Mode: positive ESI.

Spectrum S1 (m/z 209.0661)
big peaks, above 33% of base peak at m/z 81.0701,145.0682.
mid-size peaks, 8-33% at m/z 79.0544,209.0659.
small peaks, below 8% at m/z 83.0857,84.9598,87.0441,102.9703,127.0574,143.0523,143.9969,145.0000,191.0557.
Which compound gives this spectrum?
Ion C8H17O2S2+, likely [M+H]+ of C8H16O2S2; structure open. Confidence 0.72. RT 0.5 min.
Peak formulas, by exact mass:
- 209.0659 precursor
- 145.0682 C7H13OS+
- 127.0574 C7H11S+
- 83.0857 C6H11+
- 81.0701 C6H9+
- 79.0544 C6H7+

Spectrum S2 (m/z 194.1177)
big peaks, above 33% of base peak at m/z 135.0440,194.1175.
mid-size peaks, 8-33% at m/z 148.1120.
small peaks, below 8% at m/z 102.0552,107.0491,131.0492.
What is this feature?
Ion C11H16NO2+, likely [M+H]+ of C11H15NO2; structure open. Confidence 0.83. RT 0.7 min.
Peak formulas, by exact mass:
- 194.1175 precursor
- 148.1120 C10H14N+
- 135.0440 C8H7O2+
- 131.0492 C9H7O+
- 107.0491 C7H7O+
Chance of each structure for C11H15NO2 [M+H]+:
- 2-phenyl-2-(propylamino)acetic acid, CCCNC(C(=O)O)c1ccccc1 0.13
- 2-phenyl-2-(trimethylazaniumyl)acetate, C[N+](C)(C)C(C(=O)[O-])c1ccccc1 0.07
- none of these 0.80

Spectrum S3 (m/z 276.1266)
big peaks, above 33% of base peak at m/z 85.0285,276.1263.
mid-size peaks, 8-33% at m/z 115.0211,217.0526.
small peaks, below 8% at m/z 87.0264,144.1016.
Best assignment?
Ion formula probably C12H22NO4S+. Confidence 0.88. RT 0.7 min.
Peak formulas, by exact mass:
- 276.1263 precursor
- 217.0526 C9H13O4S+
- 115.0211 C5H7OS+
- 85.0285 C4H5O2+

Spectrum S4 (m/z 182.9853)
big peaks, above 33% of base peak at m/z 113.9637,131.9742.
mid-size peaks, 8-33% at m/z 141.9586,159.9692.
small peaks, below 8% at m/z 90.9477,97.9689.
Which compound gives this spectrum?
Reads as inorganic or metal-containing ion. Confidence 0.80. RT 1.1 min.

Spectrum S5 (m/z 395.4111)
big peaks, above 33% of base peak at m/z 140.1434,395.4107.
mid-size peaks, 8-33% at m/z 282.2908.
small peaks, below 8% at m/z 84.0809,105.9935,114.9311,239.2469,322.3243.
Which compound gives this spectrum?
Likely HALS: 61260-55-7, CC1(C)CC(NCCCCCCNC2CC(C)(C)NC(C)(C)C2)CC(C)(C)N1 (C24H50N4, [M+H]+). Confidence 0.74. RT 1.3 min.
Peak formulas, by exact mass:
- 395.4107 precursor
- 282.2908 C17H36N3+
- 239.2469 C15H31N2+ (*CCCCCCNC1CC(C)(C)NC(C)(C)C1)
- 140.1434 C9H18N+ (*C1CC(C)(C)NC(C)(C)C1)
- 84.0809 C5H10N+ tetrahydropyridinium (piperidine type)
Chance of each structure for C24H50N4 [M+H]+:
- HALS: 61260-55-7, CC1(C)CC(NCCCCCCNC2CC(C)(C)NC(C)(C)C2)CC(C)(C)N1 0.74
- CC1NC(C)(C)CC(NCCCCCCNC2CC(C)(C)NC(C)C2C)C1C 0.05
- none of these 0.21

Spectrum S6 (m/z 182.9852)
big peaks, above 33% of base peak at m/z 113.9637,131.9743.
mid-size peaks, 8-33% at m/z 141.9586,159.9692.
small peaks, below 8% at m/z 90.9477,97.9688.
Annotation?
Reads as inorganic or metal-containing ion. Confidence 0.80. RT 1.6 min.

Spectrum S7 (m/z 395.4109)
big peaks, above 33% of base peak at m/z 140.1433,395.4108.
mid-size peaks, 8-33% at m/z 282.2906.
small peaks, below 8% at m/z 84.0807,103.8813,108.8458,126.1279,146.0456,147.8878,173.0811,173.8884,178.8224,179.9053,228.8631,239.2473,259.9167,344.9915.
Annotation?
Likely HALS: 61260-55-7, CC1(C)CC(NCCCCCCNC2CC(C)(C)NC(C)(C)C2)CC(C)(C)N1 (C24H50N4, [M+H]+). Confidence 0.72. RT 1.9 min.
Peak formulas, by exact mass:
- 395.4108 precursor
- 282.2906 C17H36N3+
- 140.1433 C9H18N+ (*C1CC(C)(C)NC(C)(C)C1)
- 126.1279 C8H16N+
- 84.0807 C5H10N+ tetrahydropyridinium (piperidine type)
Chance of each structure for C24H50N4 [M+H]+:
- HALS: 61260-55-7, CC1(C)CC(NCCCCCCNC2CC(C)(C)NC(C)(C)C2)CC(C)(C)N1 0.72
- CC1NC(C)(C)CC(NCCCCCCNC2CC(C)(C)NC(C)C2C)C1C 0.05
- none of these 0.23

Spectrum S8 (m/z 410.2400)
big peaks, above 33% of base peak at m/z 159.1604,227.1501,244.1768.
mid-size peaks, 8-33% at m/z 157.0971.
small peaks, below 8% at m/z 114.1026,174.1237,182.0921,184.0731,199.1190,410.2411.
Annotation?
Tentative formulas, best first: C19H32N5O5+ (score 0.08, explains 93%). Low-mass fragments fit 159.1604 C7H19N4+. RT 2.1 min.

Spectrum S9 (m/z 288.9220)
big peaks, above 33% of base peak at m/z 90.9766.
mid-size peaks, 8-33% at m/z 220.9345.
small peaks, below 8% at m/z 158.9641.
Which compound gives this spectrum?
Reads as inorganic or metal-containing ion. Confidence 0.80. RT 2.1 min.

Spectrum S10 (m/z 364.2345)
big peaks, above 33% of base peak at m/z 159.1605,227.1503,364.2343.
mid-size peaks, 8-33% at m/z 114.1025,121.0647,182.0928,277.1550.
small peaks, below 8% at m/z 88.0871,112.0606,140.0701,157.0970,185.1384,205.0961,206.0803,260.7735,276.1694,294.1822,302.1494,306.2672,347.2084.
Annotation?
Tentative formulas, best first: C18H30N5O3+ (score 0.77, explains 87%). The first would be C18H29N5O3 as [M+H]+. Assuming C18H30N5O3+: assigned ions: 294.1822 C15H24N3O3+, 277.1550 C15H21N2O3+, 227.1503 C10H19N4O2+, 182.0928 C8H12N3O2+, 159.1605 C7H19N4+, 157.0970 C7H13N2O2+, 140.0701 C7H10NO2+, 121.0647 C8H9O+, 114.1025 C5H12N3+, 88.0871 C3H10N3+. RT 2.2 min.

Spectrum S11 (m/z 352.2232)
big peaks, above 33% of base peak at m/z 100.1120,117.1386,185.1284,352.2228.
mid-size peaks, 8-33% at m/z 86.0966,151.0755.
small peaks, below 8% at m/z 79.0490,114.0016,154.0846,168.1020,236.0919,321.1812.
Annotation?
Ion formula probably C18H30N3O4+. Confidence 0.73. RT 2.2 min.
Peak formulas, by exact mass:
- 352.2228 precursor
- 321.1812 C17H25N2O4+
- 236.0919 C12H14NO4+
- 185.1284 C9H17N2O2+
- 151.0755 C9H11O2+
- 117.1386 C6H17N2+
- 100.1120 C6H14N+
- 86.0966 C5H12N+

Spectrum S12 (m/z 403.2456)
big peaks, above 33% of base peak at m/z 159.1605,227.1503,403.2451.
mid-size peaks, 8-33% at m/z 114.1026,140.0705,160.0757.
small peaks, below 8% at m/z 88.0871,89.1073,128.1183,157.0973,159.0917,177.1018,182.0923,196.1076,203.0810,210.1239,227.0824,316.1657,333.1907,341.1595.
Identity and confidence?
Ion C20H31N6O3+, likely [M+H]+ of C20H30N6O3; structure open. Confidence 0.76. RT 2.2 min.
Peak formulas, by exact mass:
- 403.2451 precursor
- 333.1907 C17H25N4O3+
- 316.1657 C17H22N3O3+
- 227.1503 C10H19N4O2+
- 227.0824 C13H11N2O2+
- 210.1239 C10H16N3O2+
- 196.1076 C9H14N3O2+
- 182.0923 C8H12N3O2+
- 177.1018 C10H13N2O+
- 160.0757 C10H10NO+
- 159.1605 C7H19N4+
- 157.0973 C7H13N2O2+
- 140.0705 C7H10NO2+
- 128.1183 C6H14N3+
- 114.1026 C5H12N3+
- 88.0871 C3H10N3+

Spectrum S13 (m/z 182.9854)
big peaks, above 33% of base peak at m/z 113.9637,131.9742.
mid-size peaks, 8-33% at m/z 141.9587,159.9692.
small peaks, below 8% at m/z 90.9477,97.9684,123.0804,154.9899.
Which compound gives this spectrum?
Reads as inorganic or metal-containing ion. Confidence 0.80. RT 2.3 min.

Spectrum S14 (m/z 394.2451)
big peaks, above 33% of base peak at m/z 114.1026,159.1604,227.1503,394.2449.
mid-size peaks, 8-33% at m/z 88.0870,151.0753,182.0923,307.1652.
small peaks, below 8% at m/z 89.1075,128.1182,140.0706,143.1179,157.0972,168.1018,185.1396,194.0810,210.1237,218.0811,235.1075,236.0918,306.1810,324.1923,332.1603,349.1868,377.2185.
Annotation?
Ion C19H32N5O4+, likely [M+H]+ of C19H31N5O4; structure open. Confidence 0.76. RT 2.4 min.
Peak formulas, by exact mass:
- 394.2449 precursor
- 307.1652 C16H23N2O4+
- 227.1503 C10H19N4O2+
- 182.0923 C8H12N3O2+
- 159.1604 C7H19N4+
- 157.0972 C7H13N2O2+
- 151.0753 C9H11O2+
- 140.0706 C7H10NO2+
- 114.1026 C5H12N3+
- 88.0870 C3H10N3+

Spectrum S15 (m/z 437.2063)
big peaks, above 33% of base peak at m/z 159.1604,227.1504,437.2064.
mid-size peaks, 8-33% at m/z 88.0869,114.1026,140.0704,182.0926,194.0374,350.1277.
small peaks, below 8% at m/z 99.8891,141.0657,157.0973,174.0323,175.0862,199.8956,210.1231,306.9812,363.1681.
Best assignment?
Tentative formulas, best first: C17H33N4O7S+ (score 0.09, explains 91%). Low-mass fragments fit 159.1604 C7H19N4+, 88.0869 C3H10N3+. RT 2.5 min.

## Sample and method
Organism or sample type: Tunicata
MS platform: 6545 Q-TOF LC/MS
Preparation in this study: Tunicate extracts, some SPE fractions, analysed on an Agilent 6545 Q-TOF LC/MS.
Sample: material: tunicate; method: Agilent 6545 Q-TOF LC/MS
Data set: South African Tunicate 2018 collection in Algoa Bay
